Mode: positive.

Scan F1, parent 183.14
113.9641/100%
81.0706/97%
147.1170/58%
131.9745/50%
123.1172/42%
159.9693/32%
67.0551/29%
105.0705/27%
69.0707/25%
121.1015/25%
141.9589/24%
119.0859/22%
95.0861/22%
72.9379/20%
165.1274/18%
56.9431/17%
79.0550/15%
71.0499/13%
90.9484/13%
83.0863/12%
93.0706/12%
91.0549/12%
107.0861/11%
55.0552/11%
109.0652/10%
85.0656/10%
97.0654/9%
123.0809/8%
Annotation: Low-mass fragments fit 123.1172 C9H15+, 123.0809 C8H11O+, 121.1015 C9H13+, 109.0652 C7H9O+, 107.0861 C8H11+, 97.0654 C6H9O+, 95.0861 C7H11+. Retention 4.5 min.

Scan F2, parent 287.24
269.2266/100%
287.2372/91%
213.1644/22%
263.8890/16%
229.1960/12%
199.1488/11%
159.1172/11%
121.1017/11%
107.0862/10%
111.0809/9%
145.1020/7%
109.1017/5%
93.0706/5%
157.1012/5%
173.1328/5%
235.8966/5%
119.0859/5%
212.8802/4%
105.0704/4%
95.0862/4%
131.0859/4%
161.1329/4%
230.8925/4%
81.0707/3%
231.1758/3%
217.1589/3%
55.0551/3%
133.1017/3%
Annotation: Unassigned. Retention 4.7 min.

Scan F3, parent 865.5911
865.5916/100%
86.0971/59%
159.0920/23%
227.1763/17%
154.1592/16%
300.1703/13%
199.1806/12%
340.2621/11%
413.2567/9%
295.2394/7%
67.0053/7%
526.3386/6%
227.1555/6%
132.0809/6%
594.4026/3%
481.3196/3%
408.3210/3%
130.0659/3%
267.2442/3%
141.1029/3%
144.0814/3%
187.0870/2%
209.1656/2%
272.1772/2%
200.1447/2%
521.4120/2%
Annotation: Low-mass fragments fit 159.0920 C10H11N2+, 154.1592 C10H20N+, 132.0809 C9H10N+. Retention 4.9 min.

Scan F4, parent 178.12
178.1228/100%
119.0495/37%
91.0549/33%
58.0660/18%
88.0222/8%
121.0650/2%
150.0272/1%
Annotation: Unassigned. Retention 5.6 min.

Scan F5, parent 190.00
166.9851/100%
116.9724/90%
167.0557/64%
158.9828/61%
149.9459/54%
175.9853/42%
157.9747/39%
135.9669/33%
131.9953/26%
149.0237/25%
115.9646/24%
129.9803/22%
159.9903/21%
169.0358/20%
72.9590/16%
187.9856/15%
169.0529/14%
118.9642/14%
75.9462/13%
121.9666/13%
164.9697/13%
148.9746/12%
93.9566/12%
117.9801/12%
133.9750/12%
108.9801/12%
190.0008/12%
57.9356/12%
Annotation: Reads as inorganic or metal-containing ion. (p = 0.80). Retention 5.6 min.

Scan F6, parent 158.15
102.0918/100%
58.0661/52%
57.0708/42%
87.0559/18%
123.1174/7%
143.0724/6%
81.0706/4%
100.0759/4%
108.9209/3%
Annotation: No annotation. Retention 7.5 min.

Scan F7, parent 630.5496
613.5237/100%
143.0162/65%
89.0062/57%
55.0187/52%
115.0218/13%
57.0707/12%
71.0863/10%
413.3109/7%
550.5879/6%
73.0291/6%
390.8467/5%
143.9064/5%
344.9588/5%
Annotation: Unassigned. Retention 7.6 min.

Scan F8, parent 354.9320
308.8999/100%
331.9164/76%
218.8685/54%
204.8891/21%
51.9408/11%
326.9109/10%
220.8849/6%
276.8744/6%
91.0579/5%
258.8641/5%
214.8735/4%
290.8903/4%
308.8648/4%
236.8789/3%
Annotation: Reads as inorganic or metal-containing ion. (p = 0.80). Retention 8.1 min.

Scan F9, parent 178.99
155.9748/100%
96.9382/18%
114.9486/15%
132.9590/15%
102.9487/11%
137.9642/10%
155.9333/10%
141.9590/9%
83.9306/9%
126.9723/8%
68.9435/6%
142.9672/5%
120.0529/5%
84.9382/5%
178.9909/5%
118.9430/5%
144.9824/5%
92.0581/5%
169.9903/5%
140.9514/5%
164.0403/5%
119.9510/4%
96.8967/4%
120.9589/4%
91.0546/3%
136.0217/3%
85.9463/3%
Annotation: Reads as inorganic or metal-containing ion. (p = 0.80). Retention 8.1 min.

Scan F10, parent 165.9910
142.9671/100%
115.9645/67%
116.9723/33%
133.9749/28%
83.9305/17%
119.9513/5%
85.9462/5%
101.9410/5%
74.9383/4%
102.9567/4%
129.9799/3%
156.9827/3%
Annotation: Reads as inorganic or metal-containing ion. (p = 0.80). Retention 8.2 min.

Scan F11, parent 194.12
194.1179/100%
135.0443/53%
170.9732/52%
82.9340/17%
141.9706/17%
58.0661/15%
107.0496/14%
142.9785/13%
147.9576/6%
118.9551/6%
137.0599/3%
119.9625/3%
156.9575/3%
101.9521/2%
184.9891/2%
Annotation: Low-mass fragments fit 107.0496 C7H7O+. Retention 8.5 min.

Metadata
Organism or sample type: Penicillium commune
MS platform: Q Exactive Plus
Preparation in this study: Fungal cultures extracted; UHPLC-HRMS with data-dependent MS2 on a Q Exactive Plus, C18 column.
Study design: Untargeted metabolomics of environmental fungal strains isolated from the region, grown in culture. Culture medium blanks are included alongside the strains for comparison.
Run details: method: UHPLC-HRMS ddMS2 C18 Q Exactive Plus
Dataset: environmental fungi dataset 01
Tags: fungi, specialized metabolism, environmental strains
